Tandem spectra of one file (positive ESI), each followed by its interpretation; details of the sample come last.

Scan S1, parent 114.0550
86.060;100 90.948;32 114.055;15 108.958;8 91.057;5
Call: C5H8NO2+; most likely C5H7NO2 as [M+H]+. No structure assigned. Retention 39 s.
Chance of each structure: Glutarimide, O=C1CCCC(=O)N1 as [M+H]+ 6%; 3-methyl-1H-pyrrole-2,5-diol, Cc1cc(O)[nH]c1O as [M+H]+ 4%; N-acetylalanine, CC(=O)NC(C)C(=O)O as [M+H-H2O]+ 3%; 2,4-dimethyl-4H-1,3-oxazol-5-one, CC1=NC(C)C(=O)O1 as [M+H]+ 3%; something else 84%
Fragment ions: 86.060: C4H8NO+ (loss of CO); 114.055: C5H8NO2+ (precursor)

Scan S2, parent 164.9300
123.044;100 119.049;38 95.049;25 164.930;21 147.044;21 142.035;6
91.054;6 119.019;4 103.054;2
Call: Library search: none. Formula: undetermined. Retention 22 s.

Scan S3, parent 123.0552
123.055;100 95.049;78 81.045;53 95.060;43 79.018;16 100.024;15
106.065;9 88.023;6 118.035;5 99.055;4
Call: C6H7N2O+; most likely C6H6N2O as [M+H]+. No structure assigned. Retention 23 s.
Chance of each structure for C6H6N2O [M+H]+: Isonicotinamide, NC(=O)c1ccncc1 48%; Nicotinamide, NC(=O)c1cccnc1 11%; something else 41%
Fragment ions: 79.018: C5H3O+ (loss of CH4N2); 81.045: C4H5N2+ (loss of C2H2O); 95.060: C5H7N2+ (loss of CO); 123.055: C6H7N2O+ (precursor)

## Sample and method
Species: Homo sapiens
MS platform: Q Exactive
Preparation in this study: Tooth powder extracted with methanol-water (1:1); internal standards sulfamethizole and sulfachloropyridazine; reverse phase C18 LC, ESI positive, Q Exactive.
Run details: extract: methanol-water (1:1); material: tooth powder; method: C18 reverse phase, ESI positive, Q Exactive; clinical group: no disease reported
Dataset: phase2 1000 teeth
Tags: Teeth, Stains
